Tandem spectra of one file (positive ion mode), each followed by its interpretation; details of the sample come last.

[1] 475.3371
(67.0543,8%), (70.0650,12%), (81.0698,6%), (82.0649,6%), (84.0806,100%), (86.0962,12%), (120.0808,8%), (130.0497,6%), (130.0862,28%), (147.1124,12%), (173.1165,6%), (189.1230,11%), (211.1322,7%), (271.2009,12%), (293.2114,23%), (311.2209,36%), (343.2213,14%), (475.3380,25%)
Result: Best ion formula, uncertain: C24H47N2O7+. Observed at 278 s.
Annotated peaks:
  67.0543 C5H7+
  70.0650 C4H8N+
  81.0698 C6H9+
  82.0649 C5H8N+
  84.0806 C5H10N+
  86.0962 C5H12N+
  120.0808 C8H10N+
  130.0497 C5H8NO3+
  130.0862 C6H12NO2+
  147.1124 C6H15N2O2+
  173.1165 C9H17O3+
  189.1230 C8H17N2O3+
  211.1322 C12H19O3+
  271.2009 C14H27N2O3+
  311.2209 C18H31O4+
  343.2213 C17H31N2O5+
  475.3380 C24H47N2O7+ precursor

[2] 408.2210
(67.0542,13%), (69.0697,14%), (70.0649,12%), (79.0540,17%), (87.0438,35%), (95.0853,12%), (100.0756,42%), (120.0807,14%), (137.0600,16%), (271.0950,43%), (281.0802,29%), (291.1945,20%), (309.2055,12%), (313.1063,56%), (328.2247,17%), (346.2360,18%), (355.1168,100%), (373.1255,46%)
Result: Small ions: 137.0600 C8H9O2+, 120.0807 C8H10N+, 100.0756 C5H10NO+, 95.0853 C7H11+, 87.0438 C4H7O2+, 79.0540 C6H7+, 70.0649 C4H8N+, 69.0697 C5H9+, 67.0542 C5H7+. No formula scored well. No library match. Observed at 281 s.

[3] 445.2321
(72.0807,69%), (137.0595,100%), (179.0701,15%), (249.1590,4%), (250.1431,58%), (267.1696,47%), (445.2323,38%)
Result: Tentatively JBIR-94, COc1cc(CCC(=O)NCCCCNC(=O)CCc2ccc(O)c(OC)c2)ccc1O (C24H32N2O6, [M+H]+). Likely class: Phenols. Observed at 277 s.
Annotated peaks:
  72.0807 C4H10N+
  137.0595 C8H9O2+
  179.0701 C10H11O3+
  250.1431 C14H20NO3+
  267.1696 C14H23N2O3+
  445.2323 C24H33N2O6+ precursor
Candidates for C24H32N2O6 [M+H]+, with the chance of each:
  JBIR-94, COc1cc(CCC(=O)NCCCCNC(=O)CCc2ccc(O)c(OC)c2)ccc1O (0.69)
  none of these (0.31)

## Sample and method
Organism or sample type: Mus musculus
Mass spectrometer: Q Exactive
Preparation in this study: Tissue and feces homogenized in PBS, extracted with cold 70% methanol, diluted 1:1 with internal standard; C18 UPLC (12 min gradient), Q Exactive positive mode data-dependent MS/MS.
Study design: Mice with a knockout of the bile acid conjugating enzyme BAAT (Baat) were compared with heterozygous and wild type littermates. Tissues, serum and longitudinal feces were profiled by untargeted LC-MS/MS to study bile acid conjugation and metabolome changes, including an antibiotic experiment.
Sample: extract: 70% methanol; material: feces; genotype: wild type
Data set: BAAT knockout mouse metabolome
